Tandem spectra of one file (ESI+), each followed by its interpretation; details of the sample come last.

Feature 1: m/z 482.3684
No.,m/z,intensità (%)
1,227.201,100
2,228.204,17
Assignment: Likely CCCCCCCCCCCC(=O)OCCOCCOCCOCCOCCOCCO or a close isomer (C24H48O8, [M+NH4]+). Estimated probability 0.76. Elutes at 7.5 min.
Fragment ions: m/z 227.201 C14H27O2+
Structure candidates for C24H48O8 [M+NH4]+, most likely first: CCCCCCCCCCCC(=O)OCCOCCOCCOCCOCCOCCO, p=76%; other, p=24%

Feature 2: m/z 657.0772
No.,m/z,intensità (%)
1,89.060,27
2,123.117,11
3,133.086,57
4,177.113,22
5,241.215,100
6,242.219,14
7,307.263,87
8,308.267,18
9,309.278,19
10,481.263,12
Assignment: Small ions: 89.060 C4H9O2+. Elutes at 7.8 min.

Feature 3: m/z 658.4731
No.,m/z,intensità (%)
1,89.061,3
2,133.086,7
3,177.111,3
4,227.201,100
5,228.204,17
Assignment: Likely CCCCCCCCCCCC(=O)OCCOCCOCCOCCOCCOCCOCCOCCOCCOCCO or a close isomer (C32H64O12, [M+NH4]+). Likely class: Fatty Acyls. Estimated probability 0.75. Elutes at 7.5 min.
Fragment ions: m/z 227.201 C14H27O2+; m/z 133.086 C6H13O3+
Structure candidates for C32H64O12 [M+NH4]+, most likely first: CCCCCCCCCCCC(=O)OCCOCCOCCOCCOCCOCCOCCOCCOCCOCCO, p=75%; other, p=25%

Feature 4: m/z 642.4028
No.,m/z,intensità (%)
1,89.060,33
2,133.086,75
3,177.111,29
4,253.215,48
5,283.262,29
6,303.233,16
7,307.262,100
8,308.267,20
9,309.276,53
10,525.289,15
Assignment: Small ions: 89.060 C4H9O2+. Elutes at 7.9 min.

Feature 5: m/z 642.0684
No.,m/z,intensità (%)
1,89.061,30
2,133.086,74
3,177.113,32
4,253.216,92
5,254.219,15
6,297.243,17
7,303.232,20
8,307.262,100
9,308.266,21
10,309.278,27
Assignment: Small ions: 89.061 C4H9O2+. Elutes at 7.8 min.

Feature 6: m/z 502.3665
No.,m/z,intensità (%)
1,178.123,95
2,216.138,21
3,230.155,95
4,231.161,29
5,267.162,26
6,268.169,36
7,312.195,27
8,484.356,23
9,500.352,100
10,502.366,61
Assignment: Losses from the precursor: H2O to 484.356. Elutes at 7.6 min.

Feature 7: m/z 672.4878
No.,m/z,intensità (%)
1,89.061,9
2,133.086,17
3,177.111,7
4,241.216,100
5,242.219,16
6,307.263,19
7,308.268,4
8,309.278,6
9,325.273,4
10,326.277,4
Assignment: C33H70NO12+; most likely C33H66O12 as [M+NH4]+. No structure assigned. Estimated probability 0.80. Elutes at 7.8 min.
Fragment ions: m/z 325.273 C20H37O3+; m/z 309.278 C20H37O2+; m/z 307.263 C20H35O2+; m/z 241.216 C15H29O2+; m/z 177.111 C8H17O4+; m/z 133.086 C6H13O3+; m/z 89.061 C4H9O2+
Structure candidates for C33H66O12 [M+NH4]+, most likely first: CCCCCCCCCCCCC(=O)OCCOCCOCCOCCOCCOCCOCCOCCOCCOCCO (in silico), p=11%; other, p=89%

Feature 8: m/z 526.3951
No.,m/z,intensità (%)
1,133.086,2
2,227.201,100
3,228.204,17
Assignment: Likely CCCCCCCCCCCC(=O)OCCOCCOCCOCCOCCOCCOCCO or a close isomer (C26H52O9, [M+NH4]+). Estimated probability 0.73. Elutes at 7.5 min.
Fragment ions: m/z 227.201 C14H27O2+
Structure candidates for C26H52O9 [M+NH4]+, most likely first: CCCCCCCCCCCC(=O)OCCOCCOCCOCCOCCOCCOCCO, p=73%; other, p=27%

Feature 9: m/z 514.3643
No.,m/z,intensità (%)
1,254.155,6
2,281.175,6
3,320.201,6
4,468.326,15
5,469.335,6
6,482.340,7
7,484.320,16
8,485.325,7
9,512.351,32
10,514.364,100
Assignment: Losses from the precursor: CH4O to 482.340, C2H6O to 468.326. Formula candidates: C30H48N3O4+, score 0.16. Elutes at 7.8 min.

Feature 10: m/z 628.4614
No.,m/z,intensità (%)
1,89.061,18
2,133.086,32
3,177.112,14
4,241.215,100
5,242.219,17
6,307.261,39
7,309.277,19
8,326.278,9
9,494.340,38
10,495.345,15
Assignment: Small ions: 89.061 C4H9O2+. Elutes at 7.9 min.

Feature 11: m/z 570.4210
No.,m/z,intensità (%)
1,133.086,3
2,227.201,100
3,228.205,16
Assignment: Likely CCCCCCCCCCCC(=O)OCCOCCOCCOCCOCCOCCOCCOCCO or a close isomer (C28H56O10, [M+NH4]+). Estimated probability 0.76. Elutes at 7.5 min.
Fragment ions: m/z 227.201 C14H27O2+
Structure candidates for C28H56O10 [M+NH4]+, most likely first: CCCCCCCCCCCC(=O)OCCOCCOCCOCCOCCOCCOCCOCCO, p=76%; other, p=24%

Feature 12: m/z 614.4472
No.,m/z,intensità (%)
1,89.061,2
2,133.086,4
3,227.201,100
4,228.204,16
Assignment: Likely CCCCCCCCCCCC(=O)OCCOCCOCCOCCOCCOCCOCCOCCOCCO or a close isomer (C30H60O11, [M+NH4]+). Estimated probability 0.72. Elutes at 7.5 min.
Fragment ions: m/z 227.201 C14H27O2+; m/z 133.086 C6H13O3+
Structure candidates for C30H60O11 [M+NH4]+, most likely first: CCCCCCCCCCCC(=O)OCCOCCOCCOCCOCCOCCOCCOCCOCCO, p=72%; other, p=28%

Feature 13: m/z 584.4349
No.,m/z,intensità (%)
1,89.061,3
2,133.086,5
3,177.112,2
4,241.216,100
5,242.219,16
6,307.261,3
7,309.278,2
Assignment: Formula candidates: C36H58NO5+, score 0.26. Elutes at 7.9 min.

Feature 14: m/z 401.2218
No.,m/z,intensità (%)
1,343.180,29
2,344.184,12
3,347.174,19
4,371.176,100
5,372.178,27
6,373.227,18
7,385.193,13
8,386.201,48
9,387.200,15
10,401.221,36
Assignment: Ion formula probably C26H29N2O2+. Estimated probability 0.65. Elutes at 7.8 min.
Fragment ions: m/z 401.221 C26H29N2O2+ (precursor); m/z 385.193 C25H25N2O2+; m/z 373.227 C25H29N2O+; m/z 371.176 C24H23N2O2+; m/z 347.174 C22H23N2O2+; m/z 343.180 C23H23N2O+

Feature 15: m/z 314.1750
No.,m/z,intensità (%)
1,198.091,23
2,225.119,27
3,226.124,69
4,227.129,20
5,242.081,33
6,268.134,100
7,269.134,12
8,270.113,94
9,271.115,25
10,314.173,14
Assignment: Ion formula probably C19H24NO3+. Estimated probability 0.79. Elutes at 7.6 min.
Fragment ions: m/z 314.173 C19H24NO3+ (precursor); m/z 270.113 C16H16NO3+; m/z 268.134 C17H18NO2+; m/z 242.081 C14H12NO3+; m/z 226.124 C15H16NO+; m/z 198.091 C13H12NO+

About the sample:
Source given for the study: food metagenome
Instrument: maXis
Preparation in this study: Standard ethanol extraction of liquid foods; C18 reversed-phase UHPLC on a Bruker maXis Impact, positive polarity data-dependent MS/MS.
Extract: ethanol
Method: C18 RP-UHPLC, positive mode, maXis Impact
Study: GFOP - Food - Plate8 normalLQ
Keywords: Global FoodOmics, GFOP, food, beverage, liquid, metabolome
